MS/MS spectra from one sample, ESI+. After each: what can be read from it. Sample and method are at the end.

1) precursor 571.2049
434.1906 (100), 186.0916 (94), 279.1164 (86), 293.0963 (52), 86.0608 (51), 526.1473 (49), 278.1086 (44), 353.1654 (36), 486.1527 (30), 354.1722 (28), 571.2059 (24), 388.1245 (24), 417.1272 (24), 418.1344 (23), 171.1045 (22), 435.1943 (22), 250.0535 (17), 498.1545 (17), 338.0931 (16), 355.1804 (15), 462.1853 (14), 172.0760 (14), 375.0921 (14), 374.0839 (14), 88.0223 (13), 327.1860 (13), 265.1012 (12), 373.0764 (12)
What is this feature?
Mass differences fit C2H7N to 526.1473. Low-mass fragments fit 86.0608 C4H8NO+. No confident formula. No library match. RT = 1327 s

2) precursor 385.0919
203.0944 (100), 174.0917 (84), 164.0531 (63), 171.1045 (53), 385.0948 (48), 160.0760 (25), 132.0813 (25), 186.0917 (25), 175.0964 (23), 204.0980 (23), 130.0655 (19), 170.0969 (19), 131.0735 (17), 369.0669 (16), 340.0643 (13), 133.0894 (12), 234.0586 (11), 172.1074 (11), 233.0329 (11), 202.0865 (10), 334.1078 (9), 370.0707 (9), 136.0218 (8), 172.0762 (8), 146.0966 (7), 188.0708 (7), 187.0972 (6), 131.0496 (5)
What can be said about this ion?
Low-mass fragments fit 146.0966 C10H12N+, 132.0813 C9H10N+, 130.0655 C9H8N+. No confident formula. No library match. RT = 1327 s

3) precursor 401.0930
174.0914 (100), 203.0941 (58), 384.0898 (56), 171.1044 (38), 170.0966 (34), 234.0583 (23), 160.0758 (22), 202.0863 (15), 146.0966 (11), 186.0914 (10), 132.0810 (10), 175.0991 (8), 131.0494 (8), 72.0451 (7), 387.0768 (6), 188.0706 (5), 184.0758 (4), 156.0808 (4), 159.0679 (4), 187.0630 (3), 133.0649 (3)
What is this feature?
Low-mass fragments fit 146.0966 C10H12N+, 132.0810 C9H10N+, 72.0451 C3H6NO+. No confident formula. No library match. RT = 1325 s

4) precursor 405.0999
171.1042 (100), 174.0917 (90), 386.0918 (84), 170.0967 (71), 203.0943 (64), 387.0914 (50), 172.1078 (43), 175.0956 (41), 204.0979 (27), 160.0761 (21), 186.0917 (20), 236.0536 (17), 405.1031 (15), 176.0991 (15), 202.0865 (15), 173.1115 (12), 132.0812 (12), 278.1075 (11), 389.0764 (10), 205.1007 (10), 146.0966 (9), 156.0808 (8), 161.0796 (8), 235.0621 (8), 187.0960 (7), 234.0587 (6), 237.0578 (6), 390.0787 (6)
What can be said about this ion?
Mass differences fit H2O to 387.0914. Low-mass fragments fit 146.0966 C10H12N+, 132.0812 C9H10N+. No confident formula. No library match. RT = 1327 s

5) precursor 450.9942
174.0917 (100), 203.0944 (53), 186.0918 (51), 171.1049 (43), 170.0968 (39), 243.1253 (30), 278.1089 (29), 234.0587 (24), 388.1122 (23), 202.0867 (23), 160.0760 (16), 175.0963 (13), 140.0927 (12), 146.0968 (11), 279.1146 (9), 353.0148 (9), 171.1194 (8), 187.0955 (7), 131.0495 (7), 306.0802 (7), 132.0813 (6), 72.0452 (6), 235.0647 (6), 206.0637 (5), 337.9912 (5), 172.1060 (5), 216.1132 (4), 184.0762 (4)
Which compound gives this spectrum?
Low-mass fragments fit 146.0968 C10H12N+, 132.0813 C9H10N+, 72.0452 C3H6NO+. No confident formula. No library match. RT = 1327 s

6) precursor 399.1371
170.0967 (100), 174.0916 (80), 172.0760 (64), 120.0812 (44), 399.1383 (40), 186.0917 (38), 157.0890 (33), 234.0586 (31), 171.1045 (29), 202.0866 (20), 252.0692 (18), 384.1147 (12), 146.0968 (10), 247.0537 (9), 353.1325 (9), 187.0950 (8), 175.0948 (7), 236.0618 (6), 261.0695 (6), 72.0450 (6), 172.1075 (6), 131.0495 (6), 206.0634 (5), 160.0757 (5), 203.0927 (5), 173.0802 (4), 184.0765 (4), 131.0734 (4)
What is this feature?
[M+H]+ of C21H22N2O4S; best candidate, uncertain: CN(C)c1cccc2c(S(=O)(=O)NC(Cc3ccccc3)C(=O)O)cccc12. Estimated probability 0.56. RT = 1326 s.
Candidates for C21H22N2O4S [M+H]+, with the chance of each: CN(C)c1cccc2c(S(=O)(=O)NC(Cc3ccccc3)C(=O)O)cccc12, p=0.56 | something else, p=0.44
Fragment ions: 72.0450 C3H6NO+ | 120.0812 C8H10N+ | 131.0495 C9H7O+ | 146.0968 C10H12N+ | 157.0890 C11H11N+• | 160.0757 C10H10NO+ | 172.0760 C11H10NO+ | 184.0765 C12H10NO+ | 186.0917 C12H12NO+ | 202.0866 C12H12NO2+ loss of C9H11NO2S | 234.0586 C12H12NO2S+ loss of C9H11NO2 | 261.0695 C13H13N2O2S+ loss of C8H10O2 | 353.1325 C20H21N2O2S+ loss of CH2O2 | 384.1147 C20H20N2O4S+• | 399.1383 C21H23N2O4S+ (precursor)

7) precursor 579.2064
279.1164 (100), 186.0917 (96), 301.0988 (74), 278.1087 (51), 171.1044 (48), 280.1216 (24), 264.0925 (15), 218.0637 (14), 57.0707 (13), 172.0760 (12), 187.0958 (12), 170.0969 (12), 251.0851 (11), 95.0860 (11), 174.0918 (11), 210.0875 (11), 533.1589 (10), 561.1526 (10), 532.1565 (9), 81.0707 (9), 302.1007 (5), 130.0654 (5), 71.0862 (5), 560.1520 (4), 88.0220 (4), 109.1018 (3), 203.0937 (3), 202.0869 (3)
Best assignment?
Low-mass fragments fit 130.0654 C9H8N+, 95.0860 C7H11+, 81.0707 C6H9+, 71.0862 C5H11+, 57.0707 C4H9+. No confident formula. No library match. RT = 1327 s

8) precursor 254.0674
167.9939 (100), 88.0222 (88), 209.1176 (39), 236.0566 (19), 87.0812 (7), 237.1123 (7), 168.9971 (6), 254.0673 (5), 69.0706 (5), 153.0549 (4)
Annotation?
Ion C12H16NOS2+, likely [M+H]+ of C12H15NOS2; structure open. Class: Benzothiazoles. Estimated probability 0.85. RT = 1326 s.
Candidates for C12H15NOS2 [M+H]+, with the chance of each: 4-(1,3-benzothiazol-2-ylsulfanyl)-2-methylbutan-2-ol, CC(C)(O)CCSc1nc2ccccc2s1, p=0.04 | 5-(1,3-benzothiazol-2-ylsulfanyl)pentan-1-ol, OCCCCCSc1nc2ccccc2s1, p=0.04 | 3-(1,3-benzothiazol-2-ylsulfanyl)pentan-3-ol, CCC(O)(CC)Sc1nc2ccccc2s1, p=0.03 | something else, p=0.89
Fragment ions: 69.0706 C5H9+ loss of C7H7NOS2 | 87.0812 C5H11O+ loss of C7H5NS2 | 88.0222 C3H6NS+ loss of C9H10OS | 167.9939 C7H6NS2+ loss of C5H10O | 236.0566 C12H14NS2+ loss of H2O | 254.0673 C12H16NOS2+ (precursor)

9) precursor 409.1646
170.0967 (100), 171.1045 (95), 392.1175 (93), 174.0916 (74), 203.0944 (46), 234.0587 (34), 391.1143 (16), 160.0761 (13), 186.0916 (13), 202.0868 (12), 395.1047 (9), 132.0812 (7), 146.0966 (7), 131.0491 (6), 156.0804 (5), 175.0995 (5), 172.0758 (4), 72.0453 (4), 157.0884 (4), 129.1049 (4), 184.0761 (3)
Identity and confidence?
Low-mass fragments fit 146.0966 C10H12N+, 132.0812 C9H10N+. No confident formula. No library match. RT = 1326 s

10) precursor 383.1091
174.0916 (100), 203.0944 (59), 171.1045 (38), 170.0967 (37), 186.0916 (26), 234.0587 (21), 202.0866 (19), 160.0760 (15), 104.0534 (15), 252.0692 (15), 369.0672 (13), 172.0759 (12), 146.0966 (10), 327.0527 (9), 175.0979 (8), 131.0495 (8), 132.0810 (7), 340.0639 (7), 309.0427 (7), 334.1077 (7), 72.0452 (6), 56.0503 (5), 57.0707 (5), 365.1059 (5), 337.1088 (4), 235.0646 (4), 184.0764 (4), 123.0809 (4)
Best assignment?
[M+H]+ of C17H22N2O4S2; best candidate, uncertain: CSCCC(NS(=O)(=O)c1cccc2c(N(C)C)cccc12)C(=O)O. Estimated probability 0.55. RT = 1324 s.
Candidates for C17H22N2O4S2 [M+H]+, with the chance of each: CSCCC(NS(=O)(=O)c1cccc2c(N(C)C)cccc12)C(=O)O, p=0.55 | something else, p=0.45
Fragment ions: 56.0503 C3H6N+ | 57.0707 C4H9+ | 72.0452 C3H6NO+ | 104.0534 C4H10NS+ | 131.0495 C9H7O+ | 132.0810 C9H10N+ | 146.0966 C10H12N+ | 160.0760 C10H10NO+ | 172.0759 C11H10NO+ | 184.0764 C12H10NO+ loss of C5H13NO3S2 | 186.0916 C12H12NO+ loss of C5H11NO3S2 | 202.0866 C12H12NO2+ loss of C5H11NO2S2 | 203.0944 C12H13NO2+• | 234.0587 C12H12NO2S+ loss of C5H11NO2S | 252.0692 C12H14NO3S+ loss of C5H9NOS

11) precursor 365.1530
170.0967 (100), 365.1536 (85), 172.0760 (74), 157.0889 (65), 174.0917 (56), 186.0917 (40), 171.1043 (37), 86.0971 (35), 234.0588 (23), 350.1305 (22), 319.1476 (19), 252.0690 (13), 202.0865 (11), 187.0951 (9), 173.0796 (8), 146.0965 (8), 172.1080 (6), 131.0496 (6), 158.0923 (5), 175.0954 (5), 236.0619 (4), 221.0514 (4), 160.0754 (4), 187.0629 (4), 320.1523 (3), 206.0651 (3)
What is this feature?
Tentatively CC(C)CC(NS(=O)(=O)c1cccc2c(N(C)C)cccc12)C(=O)O or a related isomer (C18H24N2O4S, [M+H]+). Estimated probability 0.52. RT = 1326 s.
Candidates for C18H24N2O4S [M+H]+, with the chance of each: CC(C)CC(NS(=O)(=O)c1cccc2c(N(C)C)cccc12)C(=O)O, p=0.34 | CCC(C)C(NS(=O)(=O)c1cccc2c(N(C)C)cccc12)C(=O)O, p=0.14 | something else, p=0.52
Fragment ions: 86.0971 C5H12N+ | 131.0496 C9H7O+ | 146.0965 C10H12N+ | 157.0889 C11H11N+• | 172.0760 C11H10NO+ loss of C7H15NO3S | 186.0917 C12H12NO+ loss of C6H13NO3S | 202.0865 C12H12NO2+ loss of C6H13NO2S | 234.0588 C12H12NO2S+ loss of C6H13NO2 | 350.1305 C17H22N2O4S+• | 365.1536 C18H25N2O4S+ (precursor)

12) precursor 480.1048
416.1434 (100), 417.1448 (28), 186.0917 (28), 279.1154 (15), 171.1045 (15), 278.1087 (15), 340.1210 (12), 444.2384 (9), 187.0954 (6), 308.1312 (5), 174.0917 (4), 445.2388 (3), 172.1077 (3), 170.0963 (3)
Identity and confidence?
Formula candidates: C24H22N3O4S2+ (77% of fragment height). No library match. RT = 1325 s

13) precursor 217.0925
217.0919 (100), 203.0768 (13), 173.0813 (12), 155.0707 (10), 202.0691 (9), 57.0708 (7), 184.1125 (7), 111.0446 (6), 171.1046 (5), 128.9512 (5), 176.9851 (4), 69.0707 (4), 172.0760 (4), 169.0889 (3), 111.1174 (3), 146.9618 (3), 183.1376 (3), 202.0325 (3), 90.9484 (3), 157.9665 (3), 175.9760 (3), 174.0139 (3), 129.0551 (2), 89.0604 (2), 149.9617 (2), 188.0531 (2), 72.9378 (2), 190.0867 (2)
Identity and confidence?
Mass differences fit CH4S to 169.0889. No confident formula. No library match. RT = 1327 s

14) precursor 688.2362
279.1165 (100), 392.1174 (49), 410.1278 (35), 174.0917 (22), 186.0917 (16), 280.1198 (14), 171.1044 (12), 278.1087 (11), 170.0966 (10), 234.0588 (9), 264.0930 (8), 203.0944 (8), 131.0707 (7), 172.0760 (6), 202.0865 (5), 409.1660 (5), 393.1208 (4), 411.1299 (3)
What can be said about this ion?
Formula candidates: C35H39NNaO12+ (100% of fragment height). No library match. RT = 1324 s

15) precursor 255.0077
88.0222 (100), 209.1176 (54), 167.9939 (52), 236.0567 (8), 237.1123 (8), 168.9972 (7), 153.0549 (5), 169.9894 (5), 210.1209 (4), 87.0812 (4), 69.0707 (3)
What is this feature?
Ion C10H11N2S3+, likely [M+H]+ of C10H10N2S3; structure open. Estimated probability 0.87. RT = 1326 s.
Candidates for C10H10N2S3 [M+H]+, with the chance of each: 1,3-benzothiazol-2-yl N,N-dimethylcarbamodithioate, CN(C)C(=S)Sc1nc2ccccc2s1, p=0.26 | c1ccc2sc(SC3NCCS3)nc2c1 (in silico), p=0.03 | something else, p=0.71
Fragment ions: 88.0222 C3H6NS+ loss of C7H5NS2 | 167.9939 C7H6NS2+ loss of C3H5NS

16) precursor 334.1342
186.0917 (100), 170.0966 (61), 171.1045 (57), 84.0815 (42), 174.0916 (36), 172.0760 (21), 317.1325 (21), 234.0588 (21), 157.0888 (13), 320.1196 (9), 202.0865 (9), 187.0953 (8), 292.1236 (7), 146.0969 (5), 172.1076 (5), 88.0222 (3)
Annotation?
Likely calcium adduct ion: CaC11H26N4O3S+. Estimated probability 0.66. RT = 1324 s

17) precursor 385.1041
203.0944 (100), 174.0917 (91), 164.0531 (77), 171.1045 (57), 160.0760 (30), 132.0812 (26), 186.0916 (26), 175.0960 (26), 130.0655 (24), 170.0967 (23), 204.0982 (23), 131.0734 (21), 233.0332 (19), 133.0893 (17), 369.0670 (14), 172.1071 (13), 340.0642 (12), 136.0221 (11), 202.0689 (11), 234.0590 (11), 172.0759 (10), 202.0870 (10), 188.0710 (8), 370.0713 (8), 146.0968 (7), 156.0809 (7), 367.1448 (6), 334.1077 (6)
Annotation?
Formula candidates: C20H21N2O2S2+ (85% of fragment height). The first would be C20H20N2O2S2 as [M+H]+. Assuming C20H21N2O2S2+: fragments: 234.0590 C12H12NO2S+, 202.0870 C12H12NO2+, 202.0689 C12H12NS+, 188.0710 C11H10NO2+, 186.0916 C12H12NO+, 172.0759 C11H10NO+, 164.0531 C9H10NS+, 160.0760 C10H10NO+, 156.0809 C11H10N+, 146.0968 C10H12N+, 136.0221 C7H6NS+, 132.0812 C9H10N+, 130.0655 C9H8N+. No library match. RT = 1325 s

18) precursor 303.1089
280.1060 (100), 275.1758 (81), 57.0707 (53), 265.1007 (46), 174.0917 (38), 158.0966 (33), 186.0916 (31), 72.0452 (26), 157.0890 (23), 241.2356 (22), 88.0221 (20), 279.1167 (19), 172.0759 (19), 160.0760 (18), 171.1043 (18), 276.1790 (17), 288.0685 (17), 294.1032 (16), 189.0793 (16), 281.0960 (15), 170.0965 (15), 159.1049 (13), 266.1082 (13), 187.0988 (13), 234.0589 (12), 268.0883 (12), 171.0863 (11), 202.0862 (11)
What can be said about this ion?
Low-mass fragments fit 158.0966 C11H12N+, 72.0452 C3H6NO+, 57.0707 C4H9+. No confident formula. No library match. RT = 1325 s

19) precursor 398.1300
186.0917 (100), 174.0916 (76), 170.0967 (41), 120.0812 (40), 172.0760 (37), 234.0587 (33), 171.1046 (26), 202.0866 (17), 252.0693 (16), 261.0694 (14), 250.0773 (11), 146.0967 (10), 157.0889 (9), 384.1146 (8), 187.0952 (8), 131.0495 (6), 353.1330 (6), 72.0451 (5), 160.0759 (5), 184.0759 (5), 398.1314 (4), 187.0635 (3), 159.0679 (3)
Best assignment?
Low-mass fragments fit 146.0967 C10H12N+, 120.0812 C8H10N+. No confident formula. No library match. RT = 1326 s

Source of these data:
Source given for the study: environmental samples
Run details: material: fracking fluid; method: amino acid targeted analysis
Data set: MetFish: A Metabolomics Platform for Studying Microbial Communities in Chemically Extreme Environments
